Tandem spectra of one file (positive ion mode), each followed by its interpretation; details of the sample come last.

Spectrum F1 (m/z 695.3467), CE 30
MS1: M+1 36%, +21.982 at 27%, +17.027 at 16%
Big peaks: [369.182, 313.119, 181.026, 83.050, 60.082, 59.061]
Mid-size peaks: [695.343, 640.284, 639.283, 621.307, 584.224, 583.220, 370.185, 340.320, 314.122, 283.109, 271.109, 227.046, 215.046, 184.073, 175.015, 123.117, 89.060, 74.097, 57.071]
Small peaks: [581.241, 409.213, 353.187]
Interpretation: By mass alone: 89.060 C4H9O2+, 83.050 C5H7O+, 74.097 C4H12N+. Formula: undetermined. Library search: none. tR 787 s.

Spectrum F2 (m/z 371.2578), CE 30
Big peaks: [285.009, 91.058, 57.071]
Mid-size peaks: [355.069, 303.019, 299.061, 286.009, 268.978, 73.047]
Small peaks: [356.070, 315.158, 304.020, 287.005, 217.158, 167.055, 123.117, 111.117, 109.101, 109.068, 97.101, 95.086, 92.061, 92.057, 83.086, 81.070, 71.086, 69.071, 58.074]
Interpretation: Likely metal adduct ion. (p = 0.95) The spectrum may be mixed. tR 787 s.

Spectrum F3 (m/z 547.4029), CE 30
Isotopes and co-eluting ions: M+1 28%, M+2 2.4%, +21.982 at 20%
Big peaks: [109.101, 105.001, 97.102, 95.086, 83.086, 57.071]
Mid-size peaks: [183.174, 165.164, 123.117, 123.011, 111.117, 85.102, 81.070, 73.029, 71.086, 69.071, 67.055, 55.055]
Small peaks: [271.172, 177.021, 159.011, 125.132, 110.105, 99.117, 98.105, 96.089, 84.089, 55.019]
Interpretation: Tentative composition C30H59O6S+. (p = 0.78). tR 788 s.
Peaks: 271.172 = C15H27O2S+; 183.174 = C12H23O+; 165.164 = C12H21+; 125.132 = C9H17+; 123.011 = C3H7O3S+; 111.117 = C8H15+; 109.101 = C8H13+; 105.001 = C3H5O2S+; 97.102 = C7H13+; 95.086 = C7H11+; 85.102 = C6H13+; 83.086 = C6H11+; 81.070 = C6H9+; 73.029 = C3H5O2+; 71.086 = C5H11+; 69.071 = C5H9+; 67.055 = C5H7+; 57.071 = C4H9+; 55.055 = C4H7+

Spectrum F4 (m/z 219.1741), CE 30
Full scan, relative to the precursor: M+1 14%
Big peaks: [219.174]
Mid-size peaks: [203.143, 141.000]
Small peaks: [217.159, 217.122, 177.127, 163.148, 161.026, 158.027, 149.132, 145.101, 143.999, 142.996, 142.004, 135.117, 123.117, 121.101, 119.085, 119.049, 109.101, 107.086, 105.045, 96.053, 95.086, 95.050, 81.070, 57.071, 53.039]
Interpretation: Tentative composition C15H23O+. (p = 0.69). tR 789 s.
Peaks: 219.174 = precursor; 203.143 = C14H19O+; 177.127 = C12H17O+; 163.148 = C12H19+; 149.132 = C11H17+; 145.101 = C11H13+; 135.117 = C10H15+; 121.101 = C9H13+; 119.085 = C9H11+; 119.049 = C8H7O+; 109.101 = C8H13+; 107.086 = C8H11+; 95.086 = C7H11+; 95.050 = C6H7O+; 81.070 = C6H9+; 57.071 = C4H9+; 53.039 = C4H5+

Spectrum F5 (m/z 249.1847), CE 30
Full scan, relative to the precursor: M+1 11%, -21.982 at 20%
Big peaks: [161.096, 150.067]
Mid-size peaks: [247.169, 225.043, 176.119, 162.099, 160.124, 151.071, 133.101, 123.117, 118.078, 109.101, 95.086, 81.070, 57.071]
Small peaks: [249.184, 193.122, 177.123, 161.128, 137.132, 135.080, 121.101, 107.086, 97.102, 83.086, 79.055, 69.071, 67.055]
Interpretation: Likely formula C16H24O2 ([M+H]+, ion C16H25O2+). (p = 0.83). tR 789 s.
Peaks: 249.184 = precursor; 176.119 = C12H16O+•; 161.096 = C11H13O+; 160.124 = C12H16+•; 150.067 = C9H10O2+•; 133.101 = C10H13+; 118.078 = C9H10+•; 109.101 = C8H13+; 95.086 = C7H11+; 81.070 = C6H9+; 69.071 = C5H9+; 57.071 = C4H9+

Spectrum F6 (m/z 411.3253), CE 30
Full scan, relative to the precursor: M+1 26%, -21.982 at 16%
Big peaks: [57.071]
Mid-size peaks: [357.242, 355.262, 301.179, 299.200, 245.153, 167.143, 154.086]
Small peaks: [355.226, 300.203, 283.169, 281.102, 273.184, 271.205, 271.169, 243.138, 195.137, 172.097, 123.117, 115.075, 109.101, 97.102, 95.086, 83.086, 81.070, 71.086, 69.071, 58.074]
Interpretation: Tentative composition C28H43O2+. (p = 0.60). tR 789 s.
Peaks: 167.143 = C11H19O+; 69.071 = C5H9+; 57.071 = C4H9+

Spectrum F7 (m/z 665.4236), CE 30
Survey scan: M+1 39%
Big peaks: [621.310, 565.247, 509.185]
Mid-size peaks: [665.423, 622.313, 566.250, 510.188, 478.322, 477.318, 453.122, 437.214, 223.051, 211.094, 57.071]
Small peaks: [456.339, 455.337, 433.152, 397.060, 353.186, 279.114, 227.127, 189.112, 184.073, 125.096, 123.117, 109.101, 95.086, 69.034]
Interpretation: Ion formula C35H62NaO10+; adduct and structure open. Another ion of the same compound would help confirm this. Much of the strong signal is not assigned to this ion. tR 790 s.

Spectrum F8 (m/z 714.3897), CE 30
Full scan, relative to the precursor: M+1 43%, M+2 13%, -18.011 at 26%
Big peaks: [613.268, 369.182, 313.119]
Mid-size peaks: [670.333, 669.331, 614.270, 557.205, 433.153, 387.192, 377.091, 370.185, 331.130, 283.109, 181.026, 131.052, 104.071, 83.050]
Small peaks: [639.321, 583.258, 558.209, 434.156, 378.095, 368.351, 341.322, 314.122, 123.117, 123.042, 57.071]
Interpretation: By mass alone: 104.071 C4H10NO2+, 83.050 C5H7O+. Formula: undetermined. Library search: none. tR 790 s.

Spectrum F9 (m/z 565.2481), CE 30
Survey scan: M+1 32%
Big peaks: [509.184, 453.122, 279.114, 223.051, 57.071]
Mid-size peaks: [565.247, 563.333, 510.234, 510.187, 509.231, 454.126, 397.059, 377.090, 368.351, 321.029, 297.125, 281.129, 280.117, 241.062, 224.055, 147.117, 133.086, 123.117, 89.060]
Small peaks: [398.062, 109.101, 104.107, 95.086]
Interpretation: By mass alone: 147.117 C11H15+, 133.086 C6H13O3+, 89.060 C4H9O2+. Commonly read as 89.060 (polyethylene glycol unit), though other structures fit. Formula: undetermined. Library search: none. tR 790 s.

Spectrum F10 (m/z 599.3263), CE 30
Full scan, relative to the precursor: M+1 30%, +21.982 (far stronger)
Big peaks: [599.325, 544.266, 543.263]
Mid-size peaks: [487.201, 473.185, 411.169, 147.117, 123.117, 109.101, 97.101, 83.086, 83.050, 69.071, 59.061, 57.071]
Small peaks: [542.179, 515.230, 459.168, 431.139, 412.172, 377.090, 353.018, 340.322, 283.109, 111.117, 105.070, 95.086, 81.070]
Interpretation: By mass alone: 147.117 C11H15+, 109.101 C8H13+, 97.101 C7H13+, 83.086 C6H11+, 83.050 C5H7O+, 69.071 C5H9+. Formula: undetermined. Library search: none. tR 790 s.

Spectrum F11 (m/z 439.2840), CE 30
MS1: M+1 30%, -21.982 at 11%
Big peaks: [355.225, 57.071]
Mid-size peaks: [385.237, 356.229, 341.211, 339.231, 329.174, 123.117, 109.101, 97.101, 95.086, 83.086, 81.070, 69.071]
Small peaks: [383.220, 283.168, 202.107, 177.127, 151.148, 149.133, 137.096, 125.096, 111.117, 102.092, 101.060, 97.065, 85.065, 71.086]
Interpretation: Tentative composition C28H39O4+. (p = 0.57). tR 791 s.
Peaks: 341.211 = C22H29O3+; 329.174 = C20H25O4+; 149.133 = C11H17+; 137.096 = C9H13O+; 109.101 = C8H13+; 97.101 = C7H13+; 97.065 = C6H9O+; 95.086 = C7H11+; 83.086 = C6H11+; 81.070 = C6H9+; 71.086 = C5H11+; 69.071 = C5H9+; 57.071 = C4H9+

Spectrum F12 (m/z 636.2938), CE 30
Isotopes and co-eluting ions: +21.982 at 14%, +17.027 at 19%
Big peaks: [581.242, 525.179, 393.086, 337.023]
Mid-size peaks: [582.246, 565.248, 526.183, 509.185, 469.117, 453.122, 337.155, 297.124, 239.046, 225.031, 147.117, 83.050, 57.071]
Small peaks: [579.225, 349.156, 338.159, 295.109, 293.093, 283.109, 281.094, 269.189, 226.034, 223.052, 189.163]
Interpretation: By mass alone: 147.117 C11H15+, 83.050 C5H7O+. Formula: undetermined. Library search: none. tR 791 s.

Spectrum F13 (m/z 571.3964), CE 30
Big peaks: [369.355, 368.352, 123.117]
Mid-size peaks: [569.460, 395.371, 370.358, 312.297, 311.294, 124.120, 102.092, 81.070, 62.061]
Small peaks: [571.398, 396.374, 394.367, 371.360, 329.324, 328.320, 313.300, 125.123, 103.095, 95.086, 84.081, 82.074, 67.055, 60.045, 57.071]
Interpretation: By mass alone: 102.092 C5H12NO+, 81.070 C6H9+. Formula: undetermined. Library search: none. The spectrum may be mixed. tR 792 s.

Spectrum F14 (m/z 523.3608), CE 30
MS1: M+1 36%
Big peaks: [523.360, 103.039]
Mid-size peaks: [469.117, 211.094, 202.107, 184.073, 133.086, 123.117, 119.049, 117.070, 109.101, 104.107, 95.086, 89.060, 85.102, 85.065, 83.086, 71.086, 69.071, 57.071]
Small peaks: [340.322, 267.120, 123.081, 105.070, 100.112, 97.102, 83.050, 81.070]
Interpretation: By mass alone: 133.086 C6H13O3+, 117.070 C9H9+, 109.101 C8H13+, 104.107 C5H14NO+, 103.039 C4H7O3+, 97.102 C7H13+, 95.086 C7H11+, 89.060 C4H9O2+, 85.102 C6H13+, 85.065 C5H9O+, 83.086 C6H11+, 71.086 C5H11+, 69.071 C5H9+. Commonly read as 133.086 (polyethylene glycol unit), 89.060 (polyethylene glycol unit), though other structures fit. Formula: undetermined. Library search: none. tR 792 s.

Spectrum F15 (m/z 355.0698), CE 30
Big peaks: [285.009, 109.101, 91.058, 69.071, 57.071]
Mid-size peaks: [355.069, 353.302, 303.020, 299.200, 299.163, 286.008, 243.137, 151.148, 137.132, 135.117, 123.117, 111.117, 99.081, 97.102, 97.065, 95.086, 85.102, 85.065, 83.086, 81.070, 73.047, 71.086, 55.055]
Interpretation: By mass alone: 151.148 C11H19+, 137.132 C10H17+, 135.117 C10H15+, 111.117 C8H15+, 109.101 C8H13+, 99.081 C6H11O+, 97.102 C7H13+, 97.065 C6H9O+, 95.086 C7H11+, 85.102 C6H13+, 85.065 C5H9O+, 83.086 C6H11+, 81.070 C6H9+, 71.086 C5H11+, 69.071 C5H9+. Formula: undetermined. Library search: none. The spectrum may be mixed. tR 792 s.

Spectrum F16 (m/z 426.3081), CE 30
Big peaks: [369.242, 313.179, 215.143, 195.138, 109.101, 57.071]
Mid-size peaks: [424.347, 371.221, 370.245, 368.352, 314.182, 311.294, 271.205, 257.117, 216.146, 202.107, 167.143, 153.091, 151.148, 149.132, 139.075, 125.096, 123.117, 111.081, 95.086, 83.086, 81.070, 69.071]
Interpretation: Likely formula C28H40O3 ([M+H]+, ion C28H41O3+). What was isolated is the M+1 isotope of that ion. (p = 0.78) The spectrum may be mixed. tR 793 s.

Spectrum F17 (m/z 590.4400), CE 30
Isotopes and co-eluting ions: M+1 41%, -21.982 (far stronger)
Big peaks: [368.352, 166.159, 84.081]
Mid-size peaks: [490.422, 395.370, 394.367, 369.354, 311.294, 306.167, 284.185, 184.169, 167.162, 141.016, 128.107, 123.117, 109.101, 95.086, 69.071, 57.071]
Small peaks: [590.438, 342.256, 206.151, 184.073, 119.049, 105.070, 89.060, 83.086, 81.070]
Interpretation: Likely formula C33H61NO6 ([M+Na]+, ion C33H61NNaO6+). Another ion of the same compound would help confirm this. (p = 0.78). tR 793 s.
Peaks: 590.438 = precursor; 394.367 = C23H49NNaO2+; 368.352 = C23H46NO2+; 184.169 = C11H22NO+; 166.159 = C11H20N+; 141.016 = C4H6NaO4+; 128.107 = C7H14NO+; 119.049 = C8H7O+; 109.101 = C8H13+; 105.070 = C8H9+; 95.086 = C7H11+; 84.081 = C5H10N+; 69.071 = C5H9+; 57.071 = C4H9+

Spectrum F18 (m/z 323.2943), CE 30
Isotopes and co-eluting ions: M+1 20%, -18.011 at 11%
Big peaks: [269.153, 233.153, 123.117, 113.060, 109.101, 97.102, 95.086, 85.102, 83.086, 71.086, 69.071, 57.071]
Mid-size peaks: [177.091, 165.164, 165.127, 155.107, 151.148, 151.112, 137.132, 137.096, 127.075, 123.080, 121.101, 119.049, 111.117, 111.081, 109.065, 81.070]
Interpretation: Tentative composition C21H39O2+. (p = 0.88). tR 794 s.
Peaks: 165.164 = C12H21+; 165.127 = C11H17O+; 155.107 = C9H15O2+; 151.148 = C11H19+; 151.112 = C10H15O+; 137.132 = C10H17+; 137.096 = C9H13O+; 127.075 = C7H11O2+; 123.080 = C8H11O+; 121.101 = C9H13+; 113.060 = C6H9O2+; 111.117 = C8H15+; 111.081 = C7H11O+; 109.101 = C8H13+; 109.065 = C7H9O+; 97.102 = C7H13+; 95.086 = C7H11+; 85.102 = C6H13+; 83.086 = C6H11+; 81.070 = C6H9+; 71.086 = C5H11+; 69.071 = C5H9+; 57.071 = C4H9+

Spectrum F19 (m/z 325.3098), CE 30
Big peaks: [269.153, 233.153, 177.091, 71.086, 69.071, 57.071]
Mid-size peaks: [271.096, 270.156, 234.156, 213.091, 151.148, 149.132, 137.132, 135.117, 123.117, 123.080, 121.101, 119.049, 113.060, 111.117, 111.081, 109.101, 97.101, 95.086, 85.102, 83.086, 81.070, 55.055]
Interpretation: Tentative composition C21H41O2+. (p = 0.83) The spectrum may be mixed. tR 794 s.
Peaks: 151.148 = C11H19+; 149.132 = C11H17+; 137.132 = C10H17+; 135.117 = C10H15+; 123.080 = C8H11O+; 121.101 = C9H13+; 113.060 = C6H9O2+; 111.117 = C8H15+; 111.081 = C7H11O+; 109.101 = C8H13+; 97.101 = C7H13+; 95.086 = C7H11+; 85.102 = C6H13+; 83.086 = C6H11+; 81.070 = C6H9+; 71.086 = C5H11+; 69.071 = C5H9+; 57.071 = C4H9+; 55.055 = C4H7+

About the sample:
Sample origin: Cricetulus griseus
Acquired on: Thermo Q Exactive Orbitrap
Study design: Lipidomics of Golgi membrane from Chinese hamster ovary cells to detect short acyl chain phosphatidylcholines. The finding suggests how short phosphatidic acid and diacylglycerol could be generated for COPI vesicle fission. Only one run is present, so there is no comparison.
This injection: extract: acidified chloroform/methanol (1:2); material: Golgi membrane from CHO cells; Golgi membrane sample; chromatography: Reversed phase; ACQUITY BEH C8 column (2.1 × 100 mm, 1.7 µm)
Title: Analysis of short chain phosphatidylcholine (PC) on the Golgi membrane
